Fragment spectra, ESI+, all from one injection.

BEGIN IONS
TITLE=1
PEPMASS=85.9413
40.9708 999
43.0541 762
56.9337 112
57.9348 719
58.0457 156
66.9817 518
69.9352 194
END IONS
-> Reads as inorganic or metal-containing ion. Estimated probability 0.65.

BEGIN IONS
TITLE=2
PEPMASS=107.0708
45.0341 999 C2H5O+ (loss of C2H6O2)
46.9940 16
56.9347 40
60.9747 59
61.9265 41
62.9816 87
65.0373 40
67.0534 24
77.0382 145
79.0545 31
80.0525 69
91.0537 132
END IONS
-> [M+H]+ of C4H10O3, probably Diethylene glycol, OCCOCCO. Estimated probability 0.78.
Structure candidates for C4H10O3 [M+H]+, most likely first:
- 78% Diethylene glycol, OCCOCCO
- 22% none of these

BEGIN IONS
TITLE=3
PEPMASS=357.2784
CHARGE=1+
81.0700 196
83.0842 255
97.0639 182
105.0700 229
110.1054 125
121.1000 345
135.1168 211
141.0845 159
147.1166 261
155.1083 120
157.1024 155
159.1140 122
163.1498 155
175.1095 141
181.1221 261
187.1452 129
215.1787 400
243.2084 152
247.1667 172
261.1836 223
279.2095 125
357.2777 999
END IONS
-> Ion formula C24H37O2+; adduct and structure open.

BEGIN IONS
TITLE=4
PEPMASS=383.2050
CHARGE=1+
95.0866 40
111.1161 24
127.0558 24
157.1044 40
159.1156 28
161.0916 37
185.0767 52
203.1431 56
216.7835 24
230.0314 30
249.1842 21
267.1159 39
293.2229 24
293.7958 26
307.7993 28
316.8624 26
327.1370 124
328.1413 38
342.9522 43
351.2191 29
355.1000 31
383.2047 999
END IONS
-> Ion formula probably C18H32NaO7+. The call may need more than this one scan.

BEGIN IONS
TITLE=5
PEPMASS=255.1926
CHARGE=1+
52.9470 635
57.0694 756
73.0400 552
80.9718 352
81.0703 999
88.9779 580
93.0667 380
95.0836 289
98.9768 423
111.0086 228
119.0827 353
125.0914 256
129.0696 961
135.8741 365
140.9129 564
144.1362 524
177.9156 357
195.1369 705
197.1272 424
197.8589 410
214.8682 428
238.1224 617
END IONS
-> Small ions: 57.0694 C4H9+. No formula scored well. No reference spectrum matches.

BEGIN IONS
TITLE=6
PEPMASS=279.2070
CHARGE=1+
57.0699 135 C4H9+
77.0376 53 C6H5+
81.0710 59
83.0862 40 C6H11+ (loss of C10H16N2O2)
93.0712 92
95.0482 75 C6H7O+ (loss of C10H20N2O)
95.0858 77 C7H11+ (loss of C9H16N2O2)
109.1023 58
121.1007 45 C9H13+ (loss of C7H14N2O2)
137.1322 41 C10H17+ (loss of C6H10N2O2)
140.0697 48 C7H10NO2+ (loss of C9H17N)
149.0196 36
163.1108 144 C11H15O+ (loss of C5H12N2O)
171.8546 63
187.1442 38
190.8480 64
202.8869 31
219.1728 999 C15H23O+ (loss of CH4N2O)
220.1769 105
233.1788 38
260.9345 38
264.1102 30
END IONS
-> Ion formula probably C16H27N2O2+. Estimated probability 0.69.

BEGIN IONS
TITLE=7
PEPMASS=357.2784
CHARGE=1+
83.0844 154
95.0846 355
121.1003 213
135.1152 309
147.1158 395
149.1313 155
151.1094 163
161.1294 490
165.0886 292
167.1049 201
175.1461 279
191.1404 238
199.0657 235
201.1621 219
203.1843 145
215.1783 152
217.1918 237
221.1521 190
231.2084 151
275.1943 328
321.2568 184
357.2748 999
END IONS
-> Mass differences fit 2 H2O to 321.2568. Small ions: 147.1158 C11H15+, 121.1003 C9H13+, 95.0846 C7H11+. No formula scored well. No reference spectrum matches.

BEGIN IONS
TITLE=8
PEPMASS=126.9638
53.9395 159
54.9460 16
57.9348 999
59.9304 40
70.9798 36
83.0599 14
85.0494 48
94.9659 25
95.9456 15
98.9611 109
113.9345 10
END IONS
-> Reads as inorganic or metal-containing ion. Estimated probability 0.80.

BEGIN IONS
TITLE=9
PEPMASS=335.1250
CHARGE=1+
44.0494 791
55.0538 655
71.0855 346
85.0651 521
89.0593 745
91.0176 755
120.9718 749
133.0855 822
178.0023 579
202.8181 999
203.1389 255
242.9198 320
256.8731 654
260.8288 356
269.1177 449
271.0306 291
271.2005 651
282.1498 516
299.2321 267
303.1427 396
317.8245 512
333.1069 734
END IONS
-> Small ions: 89.0593 C4H9O2+, 85.0651 C5H9O+, 71.0855 C5H11+, 55.0538 C4H7+, 44.0494 C2H6N+. Often a marker: 89.0593 (polyethylene glycol unit); isomers are possible. No formula scored well. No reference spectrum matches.

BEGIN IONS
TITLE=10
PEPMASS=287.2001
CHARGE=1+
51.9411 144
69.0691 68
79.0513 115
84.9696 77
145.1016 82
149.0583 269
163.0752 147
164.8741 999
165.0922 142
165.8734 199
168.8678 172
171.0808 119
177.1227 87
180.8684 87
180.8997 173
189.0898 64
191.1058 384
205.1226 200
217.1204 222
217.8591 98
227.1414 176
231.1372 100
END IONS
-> Ion formula probably C19H27O2+. Some main peaks are unassigned, so the spectrum may be mixed.

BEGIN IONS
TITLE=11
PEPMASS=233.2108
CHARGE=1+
41.0383 47 C3H5+ (loss of C10H24O3)
43.0548 395 C3H7+ (loss of C10H22O3)
45.0341 999 C2H5O+ (loss of C11H24O2)
57.0700 342 C4H9+ (*CCCC)
70.9809 35
71.0856 390 C5H11+ (*CCCCC)
84.9601 43
85.1003 150 C6H13+ (*CCCCCC)
89.0602 117
93.0321 24
127.8650 59
128.8719 66
133.1012 39
143.8551 25
143.9237 41
147.9249 33
151.8608 26
156.9899 29
168.8675 77
170.9837 28
172.8645 44
202.8678 29
END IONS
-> [M+H]+ of C13H28O3, probably 2-(2-nonoxyethoxy)ethanol, CCCCCCCCCOCCOCCO. Likely class: Organooxygen compounds. Estimated probability 0.70.
Structure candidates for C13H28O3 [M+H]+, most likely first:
- 70% 2-(2-nonoxyethoxy)ethanol, CCCCCCCCCOCCOCCO
- 30% none of these

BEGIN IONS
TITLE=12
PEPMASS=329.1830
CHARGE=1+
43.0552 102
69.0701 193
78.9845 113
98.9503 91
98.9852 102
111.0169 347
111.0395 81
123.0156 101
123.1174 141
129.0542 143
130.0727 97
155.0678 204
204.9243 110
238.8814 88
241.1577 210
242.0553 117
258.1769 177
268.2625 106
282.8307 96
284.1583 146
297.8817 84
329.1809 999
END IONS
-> Small ions: 69.0701 C5H9+. No formula scored well. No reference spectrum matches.

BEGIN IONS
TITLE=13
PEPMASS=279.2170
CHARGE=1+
43.0542 142 C3H7+
57.0692 177 C4H9+
61.0396 39
67.0541 73 C5H7+
69.0693 62 C5H9+
71.0851 132 C5H11+
73.0402 67
79.0538 52 C6H7+
81.0697 235 C6H9+ (loss of C8H22O5)
95.0844 104 C7H11+ (loss of C7H20O5)
109.1013 102 C8H13+ (loss of C6H18O5)
119.0842 33
133.1012 85 C10H13+ (loss of C4H18O5)
135.1136 32
137.1329 49 C10H17+ (loss of C4H14O5)
163.1107 196 C11H15O+ (loss of C3H16O4)
173.1270 38
204.1412 33
219.1734 999
220.1786 40
243.9305 42
261.2194 52
END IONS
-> Ion formula probably C14H31O5+. The call may need more than this one scan. Estimated probability 0.58.

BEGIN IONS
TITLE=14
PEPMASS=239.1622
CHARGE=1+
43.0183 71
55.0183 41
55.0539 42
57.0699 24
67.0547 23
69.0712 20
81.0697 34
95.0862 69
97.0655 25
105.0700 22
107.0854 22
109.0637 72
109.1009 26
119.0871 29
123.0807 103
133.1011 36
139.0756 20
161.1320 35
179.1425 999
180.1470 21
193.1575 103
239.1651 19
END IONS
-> Mass differences fit CH2O2 to 193.1575. Small ions: 43.0183 C2H3O+. No formula scored well. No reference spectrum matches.

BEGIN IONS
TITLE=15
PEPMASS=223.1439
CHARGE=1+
44.0130 40
55.9342 57
67.9352 45
73.0386 122 C2H5N2O+ (loss of C10H14O)
79.0538 48 C6H7+ (loss of C6H12N2O2)
84.9596 56
105.0667 41
108.0552 26
121.0625 65
123.0791 38
135.0770 28
135.1168 76 C10H15+ (loss of C2H4N2O2)
147.0795 101 C10H11O+ (loss of C2H8N2O)
158.9739 37
162.9051 82
163.1106 999 C11H15O+ (loss of CH4N2O)
164.9751 20
165.0029 21
167.8594 21
189.9391 21
203.9302 20
207.0283 23
END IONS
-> Ion formula probably C12H19N2O2+. The call may need more than this one scan. Estimated probability 0.83.

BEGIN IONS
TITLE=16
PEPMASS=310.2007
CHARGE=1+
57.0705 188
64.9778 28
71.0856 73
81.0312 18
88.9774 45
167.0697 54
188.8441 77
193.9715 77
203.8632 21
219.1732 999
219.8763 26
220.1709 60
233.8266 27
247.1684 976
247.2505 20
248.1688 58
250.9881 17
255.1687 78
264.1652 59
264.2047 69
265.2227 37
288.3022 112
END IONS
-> Formula candidates: C17H28NO4+ 0.63. Assuming C17H28NO4+: fragment formulas: 247.1684 C16H23O2+, 219.1732 C15H23O+, 167.0697 C9H11O3+, 71.0856 C5H11+, 57.0705 C4H9+. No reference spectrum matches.

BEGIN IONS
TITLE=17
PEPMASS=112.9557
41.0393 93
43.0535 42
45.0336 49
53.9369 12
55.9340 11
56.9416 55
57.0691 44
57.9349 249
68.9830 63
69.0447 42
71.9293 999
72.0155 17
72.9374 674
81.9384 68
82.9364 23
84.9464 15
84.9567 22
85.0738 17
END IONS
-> Reads as inorganic or metal-containing ion. Estimated probability 0.80.

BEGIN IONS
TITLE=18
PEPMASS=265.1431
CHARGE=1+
41.0385 16
57.0697 16
69.0690 10
71.0850 12
105.0690 14
121.0643 11
121.1009 10
135.0436 105 C8H7O2+ (loss of C7H14O2)
141.0534 12
153.0544 88 C8H9O3+ (loss of C7H12O)
159.8743 10
163.1115 12
167.0694 125 C9H11O3+ (loss of C6H10O)
191.1065 21
203.8639 11
205.1208 21
223.1320 999 C13H19O3+ (loss of C2H2O)
224.1349 33
END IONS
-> Likely formula C15H20O4 ([M+H]+, ion C15H21O4+). Estimated probability 0.70.

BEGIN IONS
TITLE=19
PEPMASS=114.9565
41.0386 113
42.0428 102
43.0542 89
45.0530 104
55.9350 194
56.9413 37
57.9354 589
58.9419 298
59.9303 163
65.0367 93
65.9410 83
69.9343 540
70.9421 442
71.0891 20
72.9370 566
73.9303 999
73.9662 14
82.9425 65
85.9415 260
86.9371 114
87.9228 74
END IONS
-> Reads as inorganic or metal-containing ion. Estimated probability 0.80.

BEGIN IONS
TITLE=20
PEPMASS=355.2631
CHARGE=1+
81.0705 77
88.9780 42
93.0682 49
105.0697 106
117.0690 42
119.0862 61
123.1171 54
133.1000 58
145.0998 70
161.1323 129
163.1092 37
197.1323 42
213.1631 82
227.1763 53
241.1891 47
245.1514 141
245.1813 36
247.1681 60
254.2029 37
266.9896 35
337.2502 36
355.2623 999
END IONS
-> Ion formula C24H35O2+; adduct and structure open.

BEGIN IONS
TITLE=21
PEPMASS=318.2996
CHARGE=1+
56.0500 104 C3H6N+
57.0699 58 C4H9+
58.0654 104 C3H8N+
69.0695 19 C5H9+
71.0853 86 C5H11+
74.0593 166 C3H8NO+
86.0586 32
88.0765 75
95.0863 32
104.0701 19 C4H10NO2+
118.0873 93
122.0805 131 C4H12NO3+ (loss of C14H28)
165.9152 19
166.8855 20
196.9660 24
202.8148 16
244.9777 33
246.8048 49
270.1864 19
270.2788 426 C17H36NO+ (loss of CH4O2)
300.2872 19
318.2986 999 precursor
END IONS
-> [M+H]+ of C18H39NO3; a weak lead is N,N-bis(2-hydroxyethyl)tetradecan-1-amine oxide, CCCCCCCCCCCCCC[N+]([O-])(CCO)CCO or something close to it. Estimated probability 0.65.
Structure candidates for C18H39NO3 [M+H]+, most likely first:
- 65% N,N-bis(2-hydroxyethyl)tetradecan-1-amine oxide, CCCCCCCCCCCCCC[N+]([O-])(CCO)CCO
- 35% none of these

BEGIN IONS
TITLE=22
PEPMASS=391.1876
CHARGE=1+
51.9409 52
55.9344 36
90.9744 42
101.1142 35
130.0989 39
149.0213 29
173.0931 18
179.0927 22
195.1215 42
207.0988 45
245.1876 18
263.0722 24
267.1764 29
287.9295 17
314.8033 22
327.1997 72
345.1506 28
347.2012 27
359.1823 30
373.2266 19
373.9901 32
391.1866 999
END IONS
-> Ion formula C23H28NaO4+; adduct and structure open. Another ion of the same compound would help confirm this.

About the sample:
Organism or sample type: Homo sapiens
Acquired on: 6545 Q-TOF LC/MS
Data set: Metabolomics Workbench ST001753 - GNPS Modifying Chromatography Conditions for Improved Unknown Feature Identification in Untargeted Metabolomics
